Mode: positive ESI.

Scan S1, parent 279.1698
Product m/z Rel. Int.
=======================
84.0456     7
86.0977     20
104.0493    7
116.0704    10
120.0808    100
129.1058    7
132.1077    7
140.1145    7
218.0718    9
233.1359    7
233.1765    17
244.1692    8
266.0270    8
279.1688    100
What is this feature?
Likely formula C15H22N2O3 ([M+H]+, ion C15H23N2O3+). Class: Carboxylic acids and derivatives. Estimated probability 0.86. It comes off at 2.6 min.
Assigned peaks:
  279.1688 = C15H23N2O3+ (precursor)
  120.0808 = C8H10N+
  116.0704 = C5H10NO2+
  104.0493 = C7H6N+

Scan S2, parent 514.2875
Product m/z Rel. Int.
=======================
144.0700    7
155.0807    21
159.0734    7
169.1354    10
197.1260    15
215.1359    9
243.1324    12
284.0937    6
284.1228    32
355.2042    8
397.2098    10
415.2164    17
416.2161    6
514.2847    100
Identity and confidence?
Likely formula C23H39N5O8 ([M+H]+, ion C23H40N5O8+). This scan alone may not settle the call. Estimated probability 0.86. It comes off at 2.5 min.
Assigned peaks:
  514.2847 = C23H40N5O8+ (precursor)
  415.2164 = C18H31N4O7+ (C5H9NO lost)
  397.2098 = C18H29N4O6+
  284.1228 = C12H18N3O5+
  197.1260 = C8H15N5O+•
  155.0807 = C7H11N2O2+

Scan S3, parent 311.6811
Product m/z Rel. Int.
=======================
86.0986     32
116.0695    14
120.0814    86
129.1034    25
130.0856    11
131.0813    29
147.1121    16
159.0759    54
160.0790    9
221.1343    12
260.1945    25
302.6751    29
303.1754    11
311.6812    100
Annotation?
No confident formula. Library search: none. It comes off at 2.4 min.

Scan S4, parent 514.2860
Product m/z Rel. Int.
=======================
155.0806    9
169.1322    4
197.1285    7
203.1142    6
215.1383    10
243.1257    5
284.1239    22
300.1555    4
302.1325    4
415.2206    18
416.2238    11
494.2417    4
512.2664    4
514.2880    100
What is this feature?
Likely formula C23H39N5O8 ([M+H]+, ion C23H40N5O8+). This scan alone may not settle the call. Estimated probability 0.87. It comes off at 2.5 min.
Assigned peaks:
  514.2880 = C23H40N5O8+ (precursor)
  416.2238 = C18H32N4O7+•
  300.1555 = C13H22N3O5+
  284.1239 = C12H18N3O5+
  243.1257 = C15H17NO2+•
  215.1383 = C10H19N2O3+
  203.1142 = C7H15N4O3+
  197.1285 = C10H17N2O2+
  155.0806 = C7H11N2O2+

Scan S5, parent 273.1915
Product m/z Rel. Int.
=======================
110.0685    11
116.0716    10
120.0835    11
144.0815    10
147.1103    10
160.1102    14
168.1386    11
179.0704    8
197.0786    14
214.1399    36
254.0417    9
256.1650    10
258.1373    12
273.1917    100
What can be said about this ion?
Ion formula C12H25N4O3+; adduct and structure open. This scan alone may not settle the call. It comes off at 2.4 min.

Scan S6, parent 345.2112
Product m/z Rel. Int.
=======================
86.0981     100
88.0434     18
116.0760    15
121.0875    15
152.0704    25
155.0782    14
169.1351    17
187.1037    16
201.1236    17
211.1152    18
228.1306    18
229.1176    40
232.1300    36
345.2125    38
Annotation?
Best ion formula, uncertain: C15H29N4O5+. This scan alone may not settle the call. It comes off at 2.3 min.

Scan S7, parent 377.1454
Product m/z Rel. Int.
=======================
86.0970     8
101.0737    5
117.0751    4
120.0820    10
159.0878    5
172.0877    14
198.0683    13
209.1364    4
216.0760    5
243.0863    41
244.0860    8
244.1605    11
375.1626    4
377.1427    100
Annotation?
Tentatively Riboflavin, Cc1cc2nc3c(=O)[nH]c(=O)nc-3n(CC(O)C(O)C(O)CO)c2cc1C (C17H20N4O6, [M+H]+). Class: Pteridines and derivatives. Estimated probability 0.60. It comes off at 2.5 min.
Ranked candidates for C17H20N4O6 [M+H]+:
  Riboflavin, Cc1cc2nc3c(=O)[nH]c(=O)nc-3n(CC(O)C(O)C(O)CO)c2cc1C 60%
  Cc1cc2nc(-c3nnco3)c(=O)n(CC(O)C(O)C(O)CO)c2cc1C 8%
  Cc1cc2nc3[nH]c(=O)n(CC(O)C(O)C(O)CO)c(=O)c3nc2cc1C 7%
  Cc1cccc2c1nc1c(=O)n(C)c(=O)nc-1n2CC(O)C(O)C(O)CO 6%
  not listed 19%
Assigned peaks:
  377.1427 = C17H21N4O6+ (precursor)
  244.0860 = C16H10N3+
  216.0760 = C11H10N3O2+
  198.0683 = C13H10O2+•
  172.0877 = C10H10N3+
  159.0878 = C5H11N4O2+
  86.0970 = C5H12N+

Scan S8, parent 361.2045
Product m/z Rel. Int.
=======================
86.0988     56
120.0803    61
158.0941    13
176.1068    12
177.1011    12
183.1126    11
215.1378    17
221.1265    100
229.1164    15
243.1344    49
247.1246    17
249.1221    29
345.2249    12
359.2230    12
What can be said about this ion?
By mass alone: 120.0803 C8H10N+. No confident formula. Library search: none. It comes off at 2.5 min.

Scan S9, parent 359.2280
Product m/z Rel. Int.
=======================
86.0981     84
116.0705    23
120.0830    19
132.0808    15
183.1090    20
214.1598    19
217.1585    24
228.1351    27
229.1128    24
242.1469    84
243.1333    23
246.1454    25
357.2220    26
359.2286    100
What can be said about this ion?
Best ion formula, uncertain: C16H31N4O5+. It comes off at 2.4 min.

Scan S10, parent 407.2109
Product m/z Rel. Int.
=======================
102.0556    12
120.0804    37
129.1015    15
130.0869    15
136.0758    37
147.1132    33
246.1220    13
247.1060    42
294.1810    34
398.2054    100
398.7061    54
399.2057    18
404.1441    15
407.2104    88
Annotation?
By mass alone: 130.0869 C6H12NO2+, 120.0804 C8H10N+, 102.0556 C4H8NO2+. No confident formula. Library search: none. It comes off at 2.5 min.

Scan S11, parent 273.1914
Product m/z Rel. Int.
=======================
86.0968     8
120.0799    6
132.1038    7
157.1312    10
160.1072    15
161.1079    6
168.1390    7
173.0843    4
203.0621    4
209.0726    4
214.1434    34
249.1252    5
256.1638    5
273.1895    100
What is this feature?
Losses from the precursor: NH3 to 256.1638. By mass alone: 168.1390 C10H18NO+, 160.1072 C6H14N3O2+, 86.0968 C5H12N+. No confident formula. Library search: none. It comes off at 2.3 min.

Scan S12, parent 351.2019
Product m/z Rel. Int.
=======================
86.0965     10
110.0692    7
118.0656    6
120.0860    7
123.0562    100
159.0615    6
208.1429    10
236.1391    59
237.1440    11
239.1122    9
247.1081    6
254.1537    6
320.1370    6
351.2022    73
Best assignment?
Best ion formula, uncertain: C17H27N4O4+. Estimated probability 0.54. It comes off at 2.5 min.
Assigned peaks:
  351.2022 = C17H27N4O4+ (precursor)
  247.1081 = C13H15N2O3+
  239.1122 = C10H15N4O3+
  236.1391 = C12H18N3O2+
  208.1429 = C11H18N3O+
  123.0562 = C6H7N2O+
  118.0656 = C8H8N+
  86.0965 = C5H12N+

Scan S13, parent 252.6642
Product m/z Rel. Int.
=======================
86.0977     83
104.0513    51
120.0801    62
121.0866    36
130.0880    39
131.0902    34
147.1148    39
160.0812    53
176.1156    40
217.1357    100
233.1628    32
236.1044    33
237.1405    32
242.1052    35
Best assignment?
No confident formula. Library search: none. It comes off at 2.3 min.

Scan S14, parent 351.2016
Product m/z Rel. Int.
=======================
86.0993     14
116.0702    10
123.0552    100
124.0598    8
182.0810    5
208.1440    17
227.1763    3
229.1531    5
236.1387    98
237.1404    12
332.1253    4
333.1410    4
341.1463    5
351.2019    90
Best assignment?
Best ion formula, uncertain: C17H27N4O4+. Estimated probability 0.54. It comes off at 2.5 min.
Assigned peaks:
  351.2019 = C17H27N4O4+ (precursor)
  236.1387 = C12H18N3O2+
  229.1531 = C11H21N2O3+
  208.1440 = C11H18N3O+
  182.0810 = C9H12NO3+
  123.0552 = C6H7N2O+
  116.0702 = C5H10NO2+

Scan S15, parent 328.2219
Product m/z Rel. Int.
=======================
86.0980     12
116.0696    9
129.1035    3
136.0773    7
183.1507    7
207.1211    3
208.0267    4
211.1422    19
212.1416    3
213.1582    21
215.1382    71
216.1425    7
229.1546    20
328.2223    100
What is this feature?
[M+H]+ of C16H29N3O4; a weak lead is Ile-Pro-Val, CCC(C)C(N)C(=O)N1CCCC1C(=O)NC(C(=O)O)C(C)C or something close to it. Estimated probability 0.51. It comes off at 2.5 min.
Ranked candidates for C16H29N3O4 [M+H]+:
  Ile-Pro-Val, CCC(C)C(N)C(=O)N1CCCC1C(=O)NC(C(=O)O)C(C)C 14%
  Leu-Pro-Val, CC(C)CC(N)C(=O)N1CCCC1C(=O)NC(C(=O)O)C(C)C 6%
  Leu-Val-Pro, CC(C)CC(N)C(=O)NC(C(=O)N1CCCC1C(=O)O)C(C)C 3%
  not listed 77%
Assigned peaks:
  328.2223 = C16H30N3O4+ (precursor)
  229.1546 = C11H21N2O3+ (C5H9NO lost)
  215.1382 = C10H19N2O3+
  213.1582 = C11H21N2O2+
  116.0696 = C5H10NO2+

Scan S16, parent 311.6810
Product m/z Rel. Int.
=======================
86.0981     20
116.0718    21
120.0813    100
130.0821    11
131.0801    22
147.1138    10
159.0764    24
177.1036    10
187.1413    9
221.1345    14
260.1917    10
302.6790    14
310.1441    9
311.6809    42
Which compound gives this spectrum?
No confident formula. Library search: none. It comes off at 2.3 min.

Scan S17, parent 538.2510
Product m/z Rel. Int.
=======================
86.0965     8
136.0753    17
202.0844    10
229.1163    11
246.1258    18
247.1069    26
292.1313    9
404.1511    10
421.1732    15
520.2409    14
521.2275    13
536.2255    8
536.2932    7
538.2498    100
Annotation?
Likely formula C24H35N5O9 ([M+H]+, ion C24H36N5O9+). This scan alone may not settle the call. Estimated probability 0.77. It comes off at 2.3 min.
Assigned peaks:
  538.2498 = C24H36N5O9+ (precursor)
  521.2275 = C24H33N4O9+ (NH3 lost)
  520.2409 = C24H34N5O8+ (H2O lost)
  421.1732 = C19H25N4O7+
  404.1511 = C15H24N4O9+•
  247.1069 = C13H15N2O3+
  246.1258 = C18H16N+
  229.1163 = C8H15N5O3+•
  136.0753 = C8H10NO+
  86.0965 = C5H12N+

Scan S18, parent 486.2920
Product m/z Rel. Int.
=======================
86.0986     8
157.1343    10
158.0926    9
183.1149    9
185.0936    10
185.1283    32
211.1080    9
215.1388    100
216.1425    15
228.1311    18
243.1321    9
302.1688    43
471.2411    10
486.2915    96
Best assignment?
Likely formula C22H39N5O7 ([M+H]+, ion C22H40N5O7+). This scan alone may not settle the call. Estimated probability 0.93. It comes off at 2.5 min.
Ranked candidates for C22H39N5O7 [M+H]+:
  CC(C)CC(N)C(=O)NC(C)C(=O)NC(CO)C(=O)N1CCCC1C(=O)NC(C(=O)O)C(C)C (in silico) 8%
  CC(C)CC(NC(=O)C(C)N)C(=O)NC(CO)C(=O)N1CCCC1C(=O)NC(C(=O)O)C(C)C (in silico) 3%
  not listed 89%
Assigned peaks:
  486.2915 = C22H40N5O7+ (precursor)
  228.1311 = C5H18N5O5+
  215.1388 = C10H19N2O3+
  211.1080 = C10H15N2O3+
  185.1283 = C9H17N2O2+
  158.0926 = C6H12N3O2+
  157.1343 = C8H17N2O+

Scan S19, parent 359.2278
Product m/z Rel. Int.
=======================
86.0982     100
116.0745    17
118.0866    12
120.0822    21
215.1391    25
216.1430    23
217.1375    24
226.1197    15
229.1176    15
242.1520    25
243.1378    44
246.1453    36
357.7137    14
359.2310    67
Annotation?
Best ion formula, uncertain: C16H31N4O5+. This scan alone may not settle the call. It comes off at 2.4 min.

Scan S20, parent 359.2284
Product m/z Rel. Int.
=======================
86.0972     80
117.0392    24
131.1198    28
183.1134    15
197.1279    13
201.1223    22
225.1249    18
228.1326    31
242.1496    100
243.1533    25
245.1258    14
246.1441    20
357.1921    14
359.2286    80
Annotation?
Best ion formula, uncertain: C16H31N4O5+. Estimated probability 0.82. It comes off at 2.3 min.
Ranked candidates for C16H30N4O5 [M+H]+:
  Ile-Gln-Val, CCC(C)C(N)C(=O)NC(CCC(N)=O)C(=O)NC(C(=O)O)C(C)C 7%
  Leu-Asn-Ile, CCC(C)C(NC(=O)C(CC(N)=O)NC(=O)C(N)CC(C)C)C(=O)O 6%
  Leu-Gln-Val, CC(C)CC(N)C(=O)NC(CCC(N)=O)C(=O)NC(C(=O)O)C(C)C 6%
  CCCC(NC(=O)C(CCC(N)=O)NC(=O)C(N)CC(C)C)C(=O)O (in silico) 3%
  not listed 78%
Assigned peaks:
  359.2286 = C16H31N4O5+ (precursor)
  246.1441 = C10H20N3O4+
  242.1496 = C11H20N3O3+
  228.1326 = C10H18N3O3+
  225.1249 = C14H15N3+•
  201.1223 = C9H17N2O3+
  197.1279 = C10H17N2O2+
  183.1134 = C9H15N2O2+
  86.0972 = C5H12N+

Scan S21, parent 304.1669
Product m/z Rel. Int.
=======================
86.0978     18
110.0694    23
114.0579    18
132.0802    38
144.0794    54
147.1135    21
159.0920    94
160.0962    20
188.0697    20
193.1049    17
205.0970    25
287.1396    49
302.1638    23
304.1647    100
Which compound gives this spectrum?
Best ion formula, uncertain: C16H22N3O3+. This scan alone may not settle the call. It comes off at 2.4 min.

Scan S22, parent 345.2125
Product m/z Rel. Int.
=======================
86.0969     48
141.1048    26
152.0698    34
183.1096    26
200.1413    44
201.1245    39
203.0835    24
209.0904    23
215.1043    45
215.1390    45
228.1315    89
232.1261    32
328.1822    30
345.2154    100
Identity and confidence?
Best ion formula, uncertain: C15H29N4O5+. This scan alone may not settle the call. Estimated probability 0.79. It comes off at 2.3 min.
Ranked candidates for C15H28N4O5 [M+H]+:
  Asn-Ile-Val, CCC(C)C(NC(=O)C(N)CC(N)=O)C(=O)NC(C(=O)O)C(C)C 10%
  Ile-Asn-Val, CCC(C)C(N)C(=O)NC(CC(N)=O)C(=O)NC(C(=O)O)C(C)C 6%
  Leu-Asn-Val, CC(C)CC(N)C(=O)NC(CC(N)=O)C(=O)NC(C(=O)O)C(C)C 5%
  not listed 79%
Assigned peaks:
  345.2154 = C15H29N4O5+ (precursor)
  215.1390 = C10H19N2O3+
  215.1043 = C12H13N3O+•
  201.1245 = C9H17N2O3+
  183.1096 = C4H15N4O4+
  152.0698 = C8H10NO2+
  86.0969 = C5H12N+

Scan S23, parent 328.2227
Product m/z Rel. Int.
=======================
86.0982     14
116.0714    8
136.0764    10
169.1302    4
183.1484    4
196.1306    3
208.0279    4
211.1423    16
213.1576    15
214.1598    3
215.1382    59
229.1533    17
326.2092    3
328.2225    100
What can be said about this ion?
[M+H]+ of C16H29N3O4; a weak lead is Ile-Pro-Val, CCC(C)C(N)C(=O)N1CCCC1C(=O)NC(C(=O)O)C(C)C or something close to it. Estimated probability 0.51. It comes off at 2.5 min.
Ranked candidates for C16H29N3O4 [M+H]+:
  Ile-Pro-Val, CCC(C)C(N)C(=O)N1CCCC1C(=O)NC(C(=O)O)C(C)C 14%
  Leu-Pro-Val, CC(C)CC(N)C(=O)N1CCCC1C(=O)NC(C(=O)O)C(C)C 6%
  Leu-Val-Pro, CC(C)CC(N)C(=O)NC(C(=O)N1CCCC1C(=O)O)C(C)C 3%
  not listed 77%
Assigned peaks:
  328.2225 = C16H30N3O4+ (precursor)
  229.1533 = C11H21N2O3+ (C5H9NO lost)
  215.1382 = C10H19N2O3+
  183.1484 = C10H19N2O+
  136.0764 = C8H10NO+
  116.0714 = C5H10NO2+

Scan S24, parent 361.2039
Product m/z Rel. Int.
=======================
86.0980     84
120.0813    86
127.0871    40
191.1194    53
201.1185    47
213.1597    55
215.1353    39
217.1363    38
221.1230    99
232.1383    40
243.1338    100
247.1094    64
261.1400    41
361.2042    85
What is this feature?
By mass alone: 127.0871 C6H11N2O+, 120.0813 C8H10N+. No confident formula. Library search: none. It comes off at 2.5 min.

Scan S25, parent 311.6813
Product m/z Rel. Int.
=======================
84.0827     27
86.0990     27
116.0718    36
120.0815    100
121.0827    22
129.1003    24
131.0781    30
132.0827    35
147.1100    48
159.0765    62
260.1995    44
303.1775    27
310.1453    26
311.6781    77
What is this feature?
No confident formula. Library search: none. It comes off at 2.4 min.

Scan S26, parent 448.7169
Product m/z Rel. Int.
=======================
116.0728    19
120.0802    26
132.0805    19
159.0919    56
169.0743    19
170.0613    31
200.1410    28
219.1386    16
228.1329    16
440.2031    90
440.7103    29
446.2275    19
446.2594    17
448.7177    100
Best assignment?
By mass alone: 132.0805 C9H10N+, 120.0802 C8H10N+. No confident formula. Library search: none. It comes off at 2.4 min.

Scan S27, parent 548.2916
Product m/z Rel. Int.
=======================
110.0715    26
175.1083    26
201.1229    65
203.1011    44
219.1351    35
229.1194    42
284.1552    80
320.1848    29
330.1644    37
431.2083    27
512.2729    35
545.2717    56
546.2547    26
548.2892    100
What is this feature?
Best ion formula, uncertain: C23H42N5O10+. This scan alone may not settle the call. Estimated probability 0.80. It comes off at 2.5 min.
Assigned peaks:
  548.2892 = C23H42N5O10+ (precursor)
  512.2729 = C23H38N5O8+ (2 H2O lost)
  330.1644 = C14H24N3O6+
  320.1848 = C18H26NO4+
  284.1552 = C8H22N5O6+
  229.1194 = C10H17N2O4+
  219.1351 = C9H19N2O4+
  201.1229 = C9H17N2O3+
  175.1083 = C7H15N2O3+
  110.0715 = C5H8N3+

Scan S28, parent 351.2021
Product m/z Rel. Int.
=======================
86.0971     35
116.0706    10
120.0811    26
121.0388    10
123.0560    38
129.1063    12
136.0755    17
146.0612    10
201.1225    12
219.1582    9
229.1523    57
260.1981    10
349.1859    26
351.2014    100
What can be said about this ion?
Best ion formula, uncertain: C17H27N4O4+. This scan alone may not settle the call. It comes off at 2.3 min.

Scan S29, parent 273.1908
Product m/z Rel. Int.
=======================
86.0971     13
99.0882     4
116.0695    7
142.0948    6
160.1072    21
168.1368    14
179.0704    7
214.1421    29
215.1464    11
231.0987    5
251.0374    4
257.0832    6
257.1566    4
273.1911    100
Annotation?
Ion formula C12H25N4O3+; adduct and structure open. This scan alone may not settle the call. It comes off at 2.4 min.

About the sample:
Organism or sample type: Mus musculus
Instrument: maXis
Material: feces
Time: 11 months
Health: Colon, NASH, obese
Method: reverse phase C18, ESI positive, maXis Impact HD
Extract: ethanol-water (9:1)
Antibiotics: none
Treatment: high-fat diet
Strain: C57Bl/6
Title: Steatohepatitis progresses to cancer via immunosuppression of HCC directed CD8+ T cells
